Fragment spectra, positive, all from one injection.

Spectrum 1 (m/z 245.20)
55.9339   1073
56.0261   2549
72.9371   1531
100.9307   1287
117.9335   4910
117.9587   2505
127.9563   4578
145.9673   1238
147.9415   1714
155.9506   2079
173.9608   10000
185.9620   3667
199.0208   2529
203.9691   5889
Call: Reads as inorganic or metal-containing ion. Confidence 0.80. Elutes at 140 s.

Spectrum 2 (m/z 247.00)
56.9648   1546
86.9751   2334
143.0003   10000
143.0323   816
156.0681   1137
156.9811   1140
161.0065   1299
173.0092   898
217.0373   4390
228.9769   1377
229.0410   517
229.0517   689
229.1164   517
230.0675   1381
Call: Reads as inorganic or metal-containing ion. This scan alone may not settle the call. Confidence 0.78. Elutes at 140 s.

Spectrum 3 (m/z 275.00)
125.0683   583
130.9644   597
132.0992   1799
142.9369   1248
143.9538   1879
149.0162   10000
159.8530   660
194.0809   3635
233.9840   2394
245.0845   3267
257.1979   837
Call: Reads as inorganic or metal-containing ion. This scan alone may not settle the call. Confidence 0.78. The spectrum may be mixed. Elutes at 140 s.

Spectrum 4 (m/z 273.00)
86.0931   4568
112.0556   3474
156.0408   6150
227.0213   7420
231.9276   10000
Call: Reads as inorganic or metal-containing ion. This scan alone may not settle the call. Confidence 0.78. Elutes at 140 s.

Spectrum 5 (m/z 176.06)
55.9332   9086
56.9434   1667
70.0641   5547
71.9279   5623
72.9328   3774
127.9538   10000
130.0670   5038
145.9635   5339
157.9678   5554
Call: Reads as inorganic or metal-containing ion. This scan alone may not settle the call. Confidence 0.78. Elutes at 140 s.

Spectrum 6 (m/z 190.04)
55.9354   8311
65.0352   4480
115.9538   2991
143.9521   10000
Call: Reads as inorganic or metal-containing ion. This scan alone may not settle the call. Confidence 0.78. Elutes at 140 s.

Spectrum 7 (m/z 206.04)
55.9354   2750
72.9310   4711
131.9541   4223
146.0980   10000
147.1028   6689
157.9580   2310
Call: Reads as inorganic or metal-containing ion. This scan alone may not settle the call. Confidence 0.78. Elutes at 141 s.

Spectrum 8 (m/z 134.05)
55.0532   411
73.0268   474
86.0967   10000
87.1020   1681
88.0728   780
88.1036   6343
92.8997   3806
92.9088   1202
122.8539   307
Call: Reads as inorganic or metal-containing ion. This scan alone may not settle the call. Confidence 0.78. Elutes at 141 s.

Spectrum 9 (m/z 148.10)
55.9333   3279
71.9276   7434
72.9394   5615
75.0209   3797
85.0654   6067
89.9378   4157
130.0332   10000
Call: Reads as inorganic or metal-containing ion. This scan alone may not settle the call. Confidence 0.78. Elutes at 141 s.

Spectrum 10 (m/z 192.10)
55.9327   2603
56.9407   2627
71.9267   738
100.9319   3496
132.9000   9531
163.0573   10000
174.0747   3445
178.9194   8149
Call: Reads as inorganic or metal-containing ion. This scan alone may not settle the call. Confidence 0.78. Elutes at 141 s.

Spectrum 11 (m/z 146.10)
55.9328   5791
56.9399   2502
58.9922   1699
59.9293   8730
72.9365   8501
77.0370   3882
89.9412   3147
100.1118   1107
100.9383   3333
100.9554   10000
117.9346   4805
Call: Reads as inorganic or metal-containing ion. Confidence 0.80. Elutes at 141 s.

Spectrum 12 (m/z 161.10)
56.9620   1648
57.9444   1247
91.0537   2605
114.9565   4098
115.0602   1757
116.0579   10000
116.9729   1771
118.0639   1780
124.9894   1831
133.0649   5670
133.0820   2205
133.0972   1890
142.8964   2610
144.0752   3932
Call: Reads as inorganic or metal-containing ion. This scan alone may not settle the call. Confidence 0.78. Elutes at 141 s.

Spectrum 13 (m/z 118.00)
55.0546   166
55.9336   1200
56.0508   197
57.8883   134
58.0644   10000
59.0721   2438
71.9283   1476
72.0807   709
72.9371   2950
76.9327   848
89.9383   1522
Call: Reads as inorganic or metal-containing ion. Confidence 0.80. Elutes at 141 s.

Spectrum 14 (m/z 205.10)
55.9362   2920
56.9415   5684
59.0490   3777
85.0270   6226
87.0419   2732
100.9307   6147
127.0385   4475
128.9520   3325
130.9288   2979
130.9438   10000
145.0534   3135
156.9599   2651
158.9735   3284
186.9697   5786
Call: Reads as inorganic or metal-containing ion. This scan alone may not settle the call. Confidence 0.78. Elutes at 142 s.

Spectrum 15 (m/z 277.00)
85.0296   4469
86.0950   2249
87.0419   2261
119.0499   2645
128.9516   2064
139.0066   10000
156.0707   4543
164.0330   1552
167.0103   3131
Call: Reads as inorganic or metal-containing ion. This scan alone may not settle the call. Confidence 0.78. Elutes at 142 s.

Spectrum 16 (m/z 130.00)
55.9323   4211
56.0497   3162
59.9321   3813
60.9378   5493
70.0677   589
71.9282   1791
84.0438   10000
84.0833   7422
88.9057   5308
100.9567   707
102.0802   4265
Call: Reads as inorganic or metal-containing ion. This scan alone may not settle the call. Confidence 0.78. Elutes at 142 s.

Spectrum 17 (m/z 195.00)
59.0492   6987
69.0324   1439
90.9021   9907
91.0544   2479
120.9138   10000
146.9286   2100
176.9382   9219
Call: Reads as inorganic or metal-containing ion. This scan alone may not settle the call. Confidence 0.78. Elutes at 142 s.

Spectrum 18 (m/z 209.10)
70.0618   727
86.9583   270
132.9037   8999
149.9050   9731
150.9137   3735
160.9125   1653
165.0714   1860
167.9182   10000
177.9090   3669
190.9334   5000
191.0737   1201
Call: Reads as inorganic or metal-containing ion. Confidence 0.80. Elutes at 142 s.

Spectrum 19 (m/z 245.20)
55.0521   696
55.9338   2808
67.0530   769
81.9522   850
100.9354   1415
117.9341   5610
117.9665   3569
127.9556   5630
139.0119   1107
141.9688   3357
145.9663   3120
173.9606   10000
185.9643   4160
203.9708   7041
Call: Reads as inorganic or metal-containing ion. Confidence 0.80. Elutes at 142 s.

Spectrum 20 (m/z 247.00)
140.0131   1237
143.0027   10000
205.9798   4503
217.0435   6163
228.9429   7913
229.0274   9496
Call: Reads as inorganic or metal-containing ion. This scan alone may not settle the call. Confidence 0.78. Elutes at 142 s.

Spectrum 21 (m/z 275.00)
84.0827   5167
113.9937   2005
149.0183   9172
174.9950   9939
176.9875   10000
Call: Reads as inorganic or metal-containing ion. This scan alone may not settle the call. Confidence 0.78. Elutes at 142 s.

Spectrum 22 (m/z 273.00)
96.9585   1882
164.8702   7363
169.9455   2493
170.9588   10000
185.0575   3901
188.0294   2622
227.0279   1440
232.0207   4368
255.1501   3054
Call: Reads as inorganic or metal-containing ion. This scan alone may not settle the call. Confidence 0.78. Elutes at 142 s.

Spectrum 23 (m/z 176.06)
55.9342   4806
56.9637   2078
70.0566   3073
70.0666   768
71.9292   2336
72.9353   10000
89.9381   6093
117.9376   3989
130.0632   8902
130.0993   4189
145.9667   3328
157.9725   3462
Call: Reads as inorganic or metal-containing ion. This scan alone may not settle the call. Confidence 0.78. Elutes at 143 s.

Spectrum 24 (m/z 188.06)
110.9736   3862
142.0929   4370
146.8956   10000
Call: Reads as inorganic or metal-containing ion. This scan alone may not settle the call. Confidence 0.78. Elutes at 143 s.

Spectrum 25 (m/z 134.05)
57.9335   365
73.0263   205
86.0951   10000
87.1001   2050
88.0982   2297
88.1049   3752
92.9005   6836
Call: Reads as inorganic or metal-containing ion. This scan alone may not settle the call. Confidence 0.78. Elutes at 143 s.

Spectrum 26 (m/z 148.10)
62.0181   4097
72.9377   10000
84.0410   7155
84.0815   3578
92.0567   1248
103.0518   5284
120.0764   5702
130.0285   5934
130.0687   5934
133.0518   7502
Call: Reads as inorganic or metal-containing ion. This scan alone may not settle the call. Confidence 0.78. Elutes at 143 s.

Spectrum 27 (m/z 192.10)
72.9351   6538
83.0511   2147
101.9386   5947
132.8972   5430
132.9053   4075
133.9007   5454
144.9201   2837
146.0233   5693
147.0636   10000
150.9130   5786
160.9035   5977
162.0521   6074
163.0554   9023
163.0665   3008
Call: Reads as inorganic or metal-containing ion. This scan alone may not settle the call. Confidence 0.78. Elutes at 143 s.

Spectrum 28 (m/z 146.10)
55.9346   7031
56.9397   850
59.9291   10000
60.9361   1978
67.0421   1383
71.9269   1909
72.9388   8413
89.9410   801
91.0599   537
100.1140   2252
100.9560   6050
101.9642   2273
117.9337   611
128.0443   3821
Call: Reads as inorganic or metal-containing ion. Confidence 0.80. Elutes at 144 s.

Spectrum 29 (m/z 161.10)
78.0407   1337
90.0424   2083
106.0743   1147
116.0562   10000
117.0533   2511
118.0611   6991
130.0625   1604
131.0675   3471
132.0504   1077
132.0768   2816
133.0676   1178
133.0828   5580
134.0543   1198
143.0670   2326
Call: Reads as inorganic or metal-containing ion. This scan alone may not settle the call. Confidence 0.78. Elutes at 144 s.

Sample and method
Source: Mus musculus
Instrument: ABI Sciex 5600 TripleTOF
Preparation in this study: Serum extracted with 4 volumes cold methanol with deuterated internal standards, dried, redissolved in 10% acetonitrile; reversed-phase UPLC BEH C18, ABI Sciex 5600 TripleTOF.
Material: serum
Genotype: Ahr heterozygous (Ahr+/-)
Treatment: none (chow diet)
Run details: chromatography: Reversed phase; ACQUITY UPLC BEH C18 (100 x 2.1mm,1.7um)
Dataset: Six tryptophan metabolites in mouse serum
